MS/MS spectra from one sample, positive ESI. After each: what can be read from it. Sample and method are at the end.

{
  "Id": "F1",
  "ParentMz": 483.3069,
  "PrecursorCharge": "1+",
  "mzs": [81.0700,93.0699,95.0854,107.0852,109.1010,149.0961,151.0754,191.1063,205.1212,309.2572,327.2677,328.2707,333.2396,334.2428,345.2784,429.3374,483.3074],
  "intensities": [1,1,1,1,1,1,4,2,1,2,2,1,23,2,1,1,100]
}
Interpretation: Tentative composition C28H44NaO5+. Observed at 356 s.
Peak assignments: 483.3074 C28H44NaO5+ (precursor); 345.2784 C23H37O2+; 333.2396 C19H34NaO3+; 327.2677 C23H35O+; 309.2572 C23H33+; 191.1063 C12H15O2+; 151.0754 C9H11O2+; 149.0961 C10H13O+; 109.1010 C8H13+; 107.0852 C8H11+; 95.0854 C7H11+; 81.0700 C6H9+

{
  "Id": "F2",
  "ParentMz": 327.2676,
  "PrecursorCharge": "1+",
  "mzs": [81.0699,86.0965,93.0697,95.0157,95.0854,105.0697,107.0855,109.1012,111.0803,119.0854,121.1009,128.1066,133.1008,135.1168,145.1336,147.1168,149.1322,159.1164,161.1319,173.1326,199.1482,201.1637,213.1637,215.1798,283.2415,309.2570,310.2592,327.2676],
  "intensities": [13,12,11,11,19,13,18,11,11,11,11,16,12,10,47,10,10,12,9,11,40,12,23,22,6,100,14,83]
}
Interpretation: Neutral losses: H2O to 309.2570. Fragments with one fitting formula: 173.1326 C13H17+, 161.1319 C12H17+, 159.1164 C12H15+, 149.1322 C11H17+, 147.1168 C11H15+, 135.1168 C10H15+, 133.1008 C10H13+, 121.1009 C9H13+, 119.0854 C9H11+, 109.1012 C8H13+, 107.0855 C8H11+, 105.0697 C8H9+, 95.0854 C7H11+, 93.0697 C7H9+, 86.0965 C5H12N+, 81.0699 C6H9+. No confident formula. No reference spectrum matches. Observed at 357 s.

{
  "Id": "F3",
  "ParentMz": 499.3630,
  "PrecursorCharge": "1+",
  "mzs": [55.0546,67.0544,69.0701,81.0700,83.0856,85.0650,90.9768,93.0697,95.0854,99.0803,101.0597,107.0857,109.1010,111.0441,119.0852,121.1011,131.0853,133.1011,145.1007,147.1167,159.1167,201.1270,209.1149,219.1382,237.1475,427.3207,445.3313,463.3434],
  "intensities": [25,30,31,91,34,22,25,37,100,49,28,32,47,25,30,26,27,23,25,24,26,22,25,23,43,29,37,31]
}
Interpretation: Neutral losses: 2 H2O to 463.3434, 3 H2O to 445.3313. Tentative formulas, best first: C28H51O7+ 0.83. Top candidate: [M+H]+ of C28H50O7. Under C28H51O7+: peaks explained: 463.3434 C28H47O5+, 445.3313 C28H45O4+, 427.3207 C28H43O3+, 237.1475 C14H21O3+, 219.1382 C14H19O2+, 201.1270 C14H17O+, 159.1167 C12H15+, 147.1167 C11H15+, 145.1007 C11H13+, 133.1011 C10H13+, 131.0853 C10H11+, 121.1011 C9H13+, 119.0852 C9H11+, 111.0441 C6H7O2+, 109.1010 C8H13+, 107.0857 C8H11+, 101.0597 C5H9O2+, 99.0803 C6H11O+, 95.0854 C7H11+, 93.0697 C7H9+, 85.0650 C5H9O+, 83.0856 C6H11+, 81.0700 C6H9+, 69.0701 C5H9+, 67.0544 C5H7+, 55.0546 C4H7+. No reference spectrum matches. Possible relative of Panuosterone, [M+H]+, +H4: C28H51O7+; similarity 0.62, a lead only. Observed at 358 s.

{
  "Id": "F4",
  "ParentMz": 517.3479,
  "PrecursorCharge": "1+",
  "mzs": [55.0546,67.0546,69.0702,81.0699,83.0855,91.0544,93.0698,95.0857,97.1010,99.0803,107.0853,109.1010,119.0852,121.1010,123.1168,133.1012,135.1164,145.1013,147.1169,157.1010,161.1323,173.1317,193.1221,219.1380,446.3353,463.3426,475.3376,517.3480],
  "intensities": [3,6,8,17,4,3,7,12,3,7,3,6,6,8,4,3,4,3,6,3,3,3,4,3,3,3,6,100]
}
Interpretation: Neutral losses: C2H2O to 475.3376. Fragments with one fitting formula: 173.1317 C13H17+, 161.1323 C12H17+, 157.1010 C12H13+, 147.1169 C11H15+, 145.1013 C11H13+, 135.1164 C10H15+, 133.1012 C10H13+, 123.1168 C9H15+, 121.1010 C9H13+, 119.0852 C9H11+, 109.1010 C8H13+, 107.0853 C8H11+, 97.1010 C7H13+, 95.0857 C7H11+, 93.0698 C7H9+, 91.0544 C7H7+, 83.0855 C6H11+, 81.0699 C6H9+, 69.0702 C5H9+, 67.0546 C5H7+, 55.0546 C4H7+. Tentative formulas, best first: C26H49N2O8+ 0.41. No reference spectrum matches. Observed at 359 s.

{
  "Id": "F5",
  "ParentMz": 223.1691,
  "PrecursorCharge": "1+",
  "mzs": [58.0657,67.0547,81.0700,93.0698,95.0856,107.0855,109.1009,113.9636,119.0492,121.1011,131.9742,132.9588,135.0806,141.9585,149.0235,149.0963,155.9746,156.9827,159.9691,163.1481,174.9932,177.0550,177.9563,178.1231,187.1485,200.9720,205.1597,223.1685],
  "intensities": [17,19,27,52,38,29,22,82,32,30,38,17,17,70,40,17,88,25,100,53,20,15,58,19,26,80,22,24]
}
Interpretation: Tentative composition C14H23O2+. Much of the strong signal is not assigned to this ion. Observed at 360 s.

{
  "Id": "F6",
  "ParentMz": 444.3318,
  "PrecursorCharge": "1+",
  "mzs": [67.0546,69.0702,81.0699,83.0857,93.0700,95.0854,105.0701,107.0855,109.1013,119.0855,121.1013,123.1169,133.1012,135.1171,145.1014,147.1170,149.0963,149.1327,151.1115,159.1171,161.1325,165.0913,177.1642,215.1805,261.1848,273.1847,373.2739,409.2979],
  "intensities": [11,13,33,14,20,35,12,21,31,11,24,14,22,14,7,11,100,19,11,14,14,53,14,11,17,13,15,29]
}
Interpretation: [M+NH4]+ of C24H42O6; best candidate, uncertain: CC(C)(C)CC(C)(C)c1ccc(OCCOCCOCCOCCOCCO)cc1. This scan alone may not settle the call. Observed at 360 s.
Ranked candidates for C24H42O6 [M+NH4]+: CC(C)(C)CC(C)(C)c1ccc(OCCOCCOCCOCCOCCO)cc1 69%; something else 31%
Peak assignments: 373.2739 C24H37O3+; 215.1805 C16H23+; 177.1642 C13H21+; 165.0913 C10H13O2+; 161.1325 C12H17+; 159.1171 C12H15+; 151.1115 C10H15O+; 149.1327 C11H17+; 149.0963 C10H13O+; 147.1170 C11H15+; 145.1014 C11H13+; 135.1171 C10H15+; 133.1012 C10H13+; 123.1169 C9H15+; 121.1013 C9H13+; 119.0855 C9H11+; 109.1013 C8H13+; 107.0855 C8H11+; 105.0701 C8H9+; 95.0854 C7H11+; 93.0700 C7H9+; 83.0857 C6H11+; 81.0699 C6H9+; 69.0702 C5H9+; 67.0546 C5H7+

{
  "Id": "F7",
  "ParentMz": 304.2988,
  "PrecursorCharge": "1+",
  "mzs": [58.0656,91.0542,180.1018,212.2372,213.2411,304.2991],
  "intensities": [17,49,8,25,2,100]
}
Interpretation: [M]+ of C21H38N; probably Benzododecinium, CCCCCCCCCCCC[N+](C)(C)Cc1ccccc1 or a near isomer. Observed at 361 s.
Ranked candidates for C21H38N [M]+: Benzododecinium, CCCCCCCCCCCC[N+](C)(C)Cc1ccccc1 86%; something else 14%
Peak assignments: 304.2991 C21H38N+ (precursor); 212.2372 C14H30N+; 91.0542 C7H7+; 58.0656 C3H8N+

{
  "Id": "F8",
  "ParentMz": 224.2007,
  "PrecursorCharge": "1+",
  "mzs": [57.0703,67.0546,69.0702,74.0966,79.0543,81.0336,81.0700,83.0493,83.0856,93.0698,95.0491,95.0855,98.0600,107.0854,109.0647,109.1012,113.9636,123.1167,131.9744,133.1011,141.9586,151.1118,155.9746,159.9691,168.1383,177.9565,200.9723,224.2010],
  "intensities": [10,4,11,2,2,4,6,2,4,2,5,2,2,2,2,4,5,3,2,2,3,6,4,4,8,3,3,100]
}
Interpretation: Probably FA 10:2 amide of isobutylamine, C14H25NO, as [M+H]+. Observed at 363 s.
Peak assignments: 224.2010 C14H26NO+ (precursor); 168.1383 C10H18NO+; 151.1118 C10H15O+; 123.1167 C9H15+; 109.1012 C8H13+; 109.0647 C7H9O+; 107.0854 C8H11+; 98.0600 C5H8NO+; 95.0855 C7H11+; 95.0491 C6H7O+; 93.0698 C7H9+; 83.0856 C6H11+; 83.0493 C5H7O+; 81.0700 C6H9+; 81.0336 C5H5O+; 79.0543 C6H7+; 74.0966 C4H12N+; 69.0702 C5H9+; 67.0546 C5H7+; 57.0703 C4H9+

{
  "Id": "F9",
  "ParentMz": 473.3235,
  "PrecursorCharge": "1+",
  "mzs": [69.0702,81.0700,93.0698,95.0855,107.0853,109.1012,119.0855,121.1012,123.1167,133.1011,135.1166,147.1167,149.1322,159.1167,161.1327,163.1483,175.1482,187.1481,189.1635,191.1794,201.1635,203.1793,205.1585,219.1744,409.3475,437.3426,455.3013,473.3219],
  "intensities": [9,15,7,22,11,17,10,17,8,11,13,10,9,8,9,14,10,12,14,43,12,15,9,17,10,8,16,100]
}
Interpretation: Fragments with one fitting formula: 163.1483 C12H19+, 161.1327 C12H17+, 159.1167 C12H15+, 149.1322 C11H17+, 147.1167 C11H15+, 135.1166 C10H15+, 133.1011 C10H13+, 123.1167 C9H15+, 121.1012 C9H13+, 119.0855 C9H11+, 109.1012 C8H13+, 107.0853 C8H11+, 95.0855 C7H11+, 93.0698 C7H9+, 81.0700 C6H9+, 69.0702 C5H9+. Tentative formulas, best first: C29H45O5+ 0.25. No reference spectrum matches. Observed at 363 s.

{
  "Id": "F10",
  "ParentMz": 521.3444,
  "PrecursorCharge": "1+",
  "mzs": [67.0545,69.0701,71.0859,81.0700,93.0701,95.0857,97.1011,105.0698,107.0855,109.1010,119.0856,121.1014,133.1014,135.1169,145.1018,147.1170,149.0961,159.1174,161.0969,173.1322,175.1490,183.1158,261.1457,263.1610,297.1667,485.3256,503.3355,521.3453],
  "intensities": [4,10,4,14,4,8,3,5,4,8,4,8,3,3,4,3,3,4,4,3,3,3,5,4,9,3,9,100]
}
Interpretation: Tentative composition C30H49O7+. This scan alone may not settle the call. Observed at 364 s.
Peak assignments: 521.3453 C30H49O7+ (precursor); 503.3355 C30H47O6+; 485.3256 C30H45O5+; 175.1490 C13H19+; 173.1322 C13H17+; 161.0969 C11H13O+; 159.1174 C12H15+; 149.0961 C10H13O+; 147.1170 C11H15+; 145.1018 C11H13+; 135.1169 C10H15+; 133.1014 C10H13+; 121.1014 C9H13+; 119.0856 C9H11+; 109.1010 C8H13+; 107.0855 C8H11+; 105.0698 C8H9+; 97.1011 C7H13+; 95.0857 C7H11+; 93.0701 C7H9+; 81.0700 C6H9+; 71.0859 C5H11+; 69.0701 C5H9+; 67.0545 C5H7+

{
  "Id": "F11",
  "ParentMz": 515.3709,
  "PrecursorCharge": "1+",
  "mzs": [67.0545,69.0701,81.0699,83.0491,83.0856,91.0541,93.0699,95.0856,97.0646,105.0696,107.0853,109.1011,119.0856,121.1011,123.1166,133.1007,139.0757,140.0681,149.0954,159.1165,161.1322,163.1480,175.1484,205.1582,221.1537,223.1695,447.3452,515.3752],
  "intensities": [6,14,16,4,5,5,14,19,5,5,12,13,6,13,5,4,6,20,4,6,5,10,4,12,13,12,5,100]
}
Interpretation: Tentative composition C32H51O5+. Observed at 365 s.
Peak assignments: 515.3752 C32H51O5+ (precursor); 447.3452 C28H47O4+; 223.1695 C14H23O2+; 221.1537 C14H21O2+; 205.1582 C14H21O+; 175.1484 C13H19+; 163.1480 C12H19+; 161.1322 C12H17+; 159.1165 C12H15+; 149.0954 C10H13O+; 139.0757 C8H11O2+; 133.1007 C10H13+; 123.1166 C9H15+; 121.1011 C9H13+; 119.0856 C9H11+; 109.1011 C8H13+; 107.0853 C8H11+; 105.0696 C8H9+; 97.0646 C6H9O+; 95.0856 C7H11+; 93.0699 C7H9+; 91.0541 C7H7+; 83.0856 C6H11+; 83.0491 C5H7O+; 81.0699 C6H9+; 69.0701 C5H9+; 67.0545 C5H7+

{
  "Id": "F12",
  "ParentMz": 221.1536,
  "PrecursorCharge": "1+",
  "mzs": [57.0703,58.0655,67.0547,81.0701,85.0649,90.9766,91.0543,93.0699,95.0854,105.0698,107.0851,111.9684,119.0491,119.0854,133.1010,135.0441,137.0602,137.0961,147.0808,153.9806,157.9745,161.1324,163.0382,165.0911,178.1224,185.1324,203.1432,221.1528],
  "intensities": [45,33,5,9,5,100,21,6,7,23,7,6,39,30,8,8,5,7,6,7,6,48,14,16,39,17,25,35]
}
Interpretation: Composition C14H21O2+; not identified further. Observed at 365 s.
Peak assignments: 221.1528 C14H21O2+ (precursor); 203.1432 C14H19O+; 185.1324 C14H17+; 165.0911 C10H13O2+; 161.1324 C12H17+; 147.0808 C10H11O+; 137.0961 C9H13O+; 137.0602 C8H9O2+; 135.0441 C8H7O2+; 133.1010 C10H13+; 119.0854 C9H11+; 119.0491 C8H7O+; 107.0851 C8H11+; 105.0698 C8H9+; 95.0854 C7H11+; 93.0699 C7H9+; 91.0543 C7H7+; 85.0649 C5H9O+; 81.0701 C6H9+; 67.0547 C5H7+; 57.0703 C4H9+

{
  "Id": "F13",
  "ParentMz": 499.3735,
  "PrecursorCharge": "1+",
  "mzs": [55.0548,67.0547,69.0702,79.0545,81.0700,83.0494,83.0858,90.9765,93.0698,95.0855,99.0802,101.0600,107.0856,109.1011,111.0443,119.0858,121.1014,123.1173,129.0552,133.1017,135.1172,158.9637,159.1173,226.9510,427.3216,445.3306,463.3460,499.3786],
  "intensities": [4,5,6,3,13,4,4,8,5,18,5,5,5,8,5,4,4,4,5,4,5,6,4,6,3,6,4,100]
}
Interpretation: Fragments with one fitting formula: 159.1173 C12H15+, 135.1172 C10H15+, 133.1017 C10H13+, 129.0552 C6H9O3+, 123.1173 C9H15+, 121.1014 C9H13+, 119.0858 C9H11+, 111.0443 C6H7O2+, 109.1011 C8H13+, 107.0856 C8H11+, 101.0600 C5H9O2+, 95.0855 C7H11+, 93.0698 C7H9+, 83.0858 C6H11+, 83.0494 C5H7O+, 81.0700 C6H9+, 79.0545 C6H7+, 69.0702 C5H9+, 67.0547 C5H7+, 55.0548 C4H7+. Tentative formulas, best first: C27H51N2O6+ 0.16. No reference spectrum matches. Observed at 366 s.

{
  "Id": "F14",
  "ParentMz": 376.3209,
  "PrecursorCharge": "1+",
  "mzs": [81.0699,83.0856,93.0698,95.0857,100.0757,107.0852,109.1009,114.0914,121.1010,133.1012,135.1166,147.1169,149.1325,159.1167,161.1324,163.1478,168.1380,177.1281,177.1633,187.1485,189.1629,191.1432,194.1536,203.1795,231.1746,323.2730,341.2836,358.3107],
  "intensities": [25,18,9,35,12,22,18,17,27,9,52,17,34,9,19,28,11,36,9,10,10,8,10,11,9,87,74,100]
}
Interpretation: [M+H]+ of C24H41NO2; a weak lead is CC(CCC(N)=O)C1CCC2C3CCC4CC(O)CCC4(C)C3CCC12C or something close to it. Observed at 367 s.
Ranked candidates for C24H41NO2 [M+H]+: CC(CCC(N)=O)C1CCC2C3CCC4CC(O)CCC4(C)C3CCC12C 36%; CC(CCC(N)=O)C1CCC2C3C(O)CC4CCCCC4(C)C3CCC12C 13%; something else 51%
Peak assignments: 358.3107 C24H40NO+; 341.2836 C24H37O+; 323.2730 C24H35+; 231.1746 C16H23O+; 203.1795 C15H23+; 194.1536 C12H20NO+; 191.1432 C13H19O+; 189.1629 C14H21+; 187.1485 C14H19+; 177.1633 C13H21+; 177.1281 C12H17O+; 168.1380 C10H18NO+; 163.1478 C12H19+; 161.1324 C12H17+; 159.1167 C12H15+; 149.1325 C11H17+; 147.1169 C11H15+; 135.1166 C10H15+; 133.1012 C10H13+; 121.1010 C9H13+; 114.0914 C6H12NO+; 109.1009 C8H13+; 107.0852 C8H11+; 100.0757 C5H10NO+; 95.0857 C7H11+; 93.0698 C7H9+; 83.0856 C6H11+; 81.0699 C6H9+

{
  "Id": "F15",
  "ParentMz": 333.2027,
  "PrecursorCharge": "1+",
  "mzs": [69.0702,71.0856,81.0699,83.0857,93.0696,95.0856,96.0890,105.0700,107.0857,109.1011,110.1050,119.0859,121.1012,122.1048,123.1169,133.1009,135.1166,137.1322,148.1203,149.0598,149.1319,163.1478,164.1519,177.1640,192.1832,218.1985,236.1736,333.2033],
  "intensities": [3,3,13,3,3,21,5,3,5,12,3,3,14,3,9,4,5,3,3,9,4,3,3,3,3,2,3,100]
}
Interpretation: Tentative composition C18H30NaO4+. This scan alone may not settle the call. Observed at 368 s.
Peak assignments: 333.2033 C18H30NaO4+ (precursor); 177.1640 C13H21+; 163.1478 C12H19+; 149.1319 C11H17+; 149.0598 C9H9O2+; 137.1322 C10H17+; 135.1166 C10H15+; 133.1009 C10H13+; 123.1169 C9H15+; 121.1012 C9H13+; 119.0859 C9H11+; 109.1011 C8H13+; 107.0857 C8H11+; 105.0700 C8H9+; 95.0856 C7H11+; 93.0696 C7H9+; 83.0857 C6H11+; 81.0699 C6H9+; 71.0856 C5H11+; 69.0702 C5H9+

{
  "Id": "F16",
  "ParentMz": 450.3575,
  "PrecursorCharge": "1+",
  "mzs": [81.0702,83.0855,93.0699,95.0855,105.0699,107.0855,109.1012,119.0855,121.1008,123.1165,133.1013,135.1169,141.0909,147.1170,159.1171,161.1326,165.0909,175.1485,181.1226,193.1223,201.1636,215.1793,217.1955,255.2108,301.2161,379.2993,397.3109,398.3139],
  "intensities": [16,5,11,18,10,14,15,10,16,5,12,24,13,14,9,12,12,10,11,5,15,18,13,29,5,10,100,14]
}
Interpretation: C27H48NO4+; most likely C27H44O4 as [M+NH4]+. No structure assigned. Likely class: Steroids and steroid derivatives. Observed at 369 s.
Ranked candidates for C27H44O4 [M+NH4]+: 3beta,7alpha-Dihydroxy-5-cholestenoate, CC(CCCC(C)C1CCC2C3C(O)C=C4CC(O)CCC4(C)C3CCC12C)C(=O)O 17%; CC(CCCC(C)C1CCC2C3=CCC4CC(O)CCC4(C)C3CC(O)C21C)C(=O)O (in silico) 3%; something else 80%
Peak assignments: 397.3109 C27H41O2+; 379.2993 C27H39O+; 217.1955 C16H25+; 215.1793 C16H23+; 201.1636 C15H21+; 193.1223 C12H17O2+; 181.1226 C11H17O2+; 175.1485 C13H19+; 165.0909 C10H13O2+; 161.1326 C12H17+; 159.1171 C12H15+; 147.1170 C11H15+; 141.0909 C8H13O2+; 135.1169 C10H15+; 133.1013 C10H13+; 123.1165 C9H15+; 121.1008 C9H13+; 119.0855 C9H11+; 109.1012 C8H13+; 107.0855 C8H11+; 105.0699 C8H9+; 95.0855 C7H11+; 93.0699 C7H9+; 83.0855 C6H11+; 81.0702 C6H9+

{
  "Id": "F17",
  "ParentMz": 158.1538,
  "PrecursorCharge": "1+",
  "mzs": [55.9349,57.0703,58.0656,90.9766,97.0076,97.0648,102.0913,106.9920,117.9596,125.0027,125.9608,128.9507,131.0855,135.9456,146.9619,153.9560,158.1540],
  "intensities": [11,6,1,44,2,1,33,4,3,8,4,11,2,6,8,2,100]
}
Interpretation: C9H20NO+; most likely C9H19NO as [M+H]+. No structure assigned. Observed at 371 s.

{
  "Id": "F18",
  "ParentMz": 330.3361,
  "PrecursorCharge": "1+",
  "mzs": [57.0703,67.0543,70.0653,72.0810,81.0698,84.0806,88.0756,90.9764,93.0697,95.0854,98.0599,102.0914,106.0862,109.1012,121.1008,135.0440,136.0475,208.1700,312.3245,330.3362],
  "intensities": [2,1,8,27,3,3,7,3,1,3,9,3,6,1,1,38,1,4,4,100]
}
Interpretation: Composition C20H44NO2+; not identified further. Observed at 372 s.

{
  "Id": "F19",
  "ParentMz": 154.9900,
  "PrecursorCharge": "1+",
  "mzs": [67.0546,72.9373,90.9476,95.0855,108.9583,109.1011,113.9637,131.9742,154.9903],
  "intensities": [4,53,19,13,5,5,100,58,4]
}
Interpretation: Reads as inorganic or metal-containing ion. Observed at 373 s.

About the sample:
Organism: Homo sapiens
Mass spectrometer: Q Exactive
Method: C18 RP UHPLC positive, Q Exactive
Material: stool
Treatment: stored dry (no buffer)
Dataset: Neurogerm Core buffer-stored samples.
Keywords: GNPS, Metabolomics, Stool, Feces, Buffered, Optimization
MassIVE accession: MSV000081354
